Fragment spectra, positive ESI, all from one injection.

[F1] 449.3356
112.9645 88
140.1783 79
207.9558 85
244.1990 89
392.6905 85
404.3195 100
Tentative composition C26H45N2O4+. This scan alone may not settle the call. Eluted at 33.1 min.

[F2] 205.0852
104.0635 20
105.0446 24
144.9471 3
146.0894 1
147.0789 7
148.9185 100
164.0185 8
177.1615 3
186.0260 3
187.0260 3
Composition C12H13O3+; not identified further. This scan alone may not settle the call. Some main peaks are unassigned, so the spectrum may be mixed. Eluted at 33.3 min.

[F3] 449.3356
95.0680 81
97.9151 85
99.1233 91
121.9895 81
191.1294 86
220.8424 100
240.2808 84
Tentative composition C26H45N2O4+. This scan alone may not settle the call. Eluted at 33.3 min.

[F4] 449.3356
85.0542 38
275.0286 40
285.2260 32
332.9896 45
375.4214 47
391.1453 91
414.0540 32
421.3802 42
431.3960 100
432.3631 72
Tentative composition C26H45N2O4+. This scan alone may not settle the call. Some main peaks are unassigned, so the spectrum may be mixed. Eluted at 33.3 min.

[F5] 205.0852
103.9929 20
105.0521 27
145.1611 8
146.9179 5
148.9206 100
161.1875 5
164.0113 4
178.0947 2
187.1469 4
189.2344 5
Tentative composition C12H13O3+. This scan alone may not settle the call. Some main peaks are unassigned, so the spectrum may be mixed. Eluted at 33.5 min.

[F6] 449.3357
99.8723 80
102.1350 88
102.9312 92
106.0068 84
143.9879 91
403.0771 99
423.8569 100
Tentative composition C26H45N2O4+. This scan alone may not settle the call. Eluted at 33.5 min.

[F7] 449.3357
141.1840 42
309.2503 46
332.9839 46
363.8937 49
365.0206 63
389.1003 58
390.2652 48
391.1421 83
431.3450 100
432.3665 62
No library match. No formula scored well. Neutral losses: C3H9N to 390.2652. Eluted at 33.5 min.

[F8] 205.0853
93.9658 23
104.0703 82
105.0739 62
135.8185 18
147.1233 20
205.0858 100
Tentative composition C12H13O3+. This scan alone may not settle the call. Eluted at 33.6 min.

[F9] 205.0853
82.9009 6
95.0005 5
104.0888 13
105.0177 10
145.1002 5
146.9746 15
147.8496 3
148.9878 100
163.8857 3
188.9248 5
Tentative composition C12H13O3+. This scan alone may not settle the call. Some main peaks are unassigned, so the spectrum may be mixed. Eluted at 33.6 min.

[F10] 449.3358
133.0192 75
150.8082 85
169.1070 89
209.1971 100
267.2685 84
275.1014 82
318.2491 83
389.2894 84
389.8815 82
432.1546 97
Tentative composition C26H45N2O4+. This scan alone may not settle the call. Eluted at 33.6 min.

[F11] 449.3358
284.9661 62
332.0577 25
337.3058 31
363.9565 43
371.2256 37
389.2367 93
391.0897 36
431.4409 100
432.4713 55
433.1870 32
Tentative composition C26H45N2O4+. This scan alone may not settle the call. Some main peaks are unassigned, so the spectrum may be mixed. Eluted at 33.6 min.

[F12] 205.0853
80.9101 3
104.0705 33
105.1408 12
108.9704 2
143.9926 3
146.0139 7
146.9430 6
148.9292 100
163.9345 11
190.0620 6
Tentative composition C12H13O3+. This scan alone may not settle the call. Some main peaks are unassigned, so the spectrum may be mixed. Eluted at 33.8 min.

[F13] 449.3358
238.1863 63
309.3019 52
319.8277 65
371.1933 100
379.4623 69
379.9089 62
Tentative composition C26H45N2O4+. This scan alone may not settle the call. Eluted at 33.8 min.

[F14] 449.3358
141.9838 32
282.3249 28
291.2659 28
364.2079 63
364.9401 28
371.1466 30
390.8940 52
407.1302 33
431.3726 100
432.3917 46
Tentative composition C26H45N2O4+. This scan alone may not settle the call. Some main peaks are unassigned, so the spectrum may be mixed. Eluted at 33.8 min.

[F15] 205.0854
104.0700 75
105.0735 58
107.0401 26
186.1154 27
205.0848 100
Tentative composition C12H13O3+. This scan alone may not settle the call. Eluted at 33.9 min.

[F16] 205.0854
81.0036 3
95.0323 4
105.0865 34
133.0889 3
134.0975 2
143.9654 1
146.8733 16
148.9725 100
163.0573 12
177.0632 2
Tentative composition C12H13O3+. This scan alone may not settle the call. Some main peaks are unassigned, so the spectrum may be mixed. Eluted at 33.9 min.

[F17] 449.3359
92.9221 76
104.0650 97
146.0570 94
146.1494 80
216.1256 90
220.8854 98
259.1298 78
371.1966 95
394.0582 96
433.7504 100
Tentative composition C26H45N2O4+. This scan alone may not settle the call. Eluted at 33.9 min.

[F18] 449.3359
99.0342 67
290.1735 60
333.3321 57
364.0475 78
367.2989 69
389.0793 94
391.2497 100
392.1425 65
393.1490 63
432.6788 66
Tentative composition C26H45N2O4+. This scan alone may not settle the call. Eluted at 34.0 min.

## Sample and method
Sample origin: Homo sapiens
Acquired on: LTQ Velos ETD
Sample: method: LC-MS/MS lipidomics positive mode; material: blood plasma; clinical group: undiagnosed disease network participant (proband or relative)
Study: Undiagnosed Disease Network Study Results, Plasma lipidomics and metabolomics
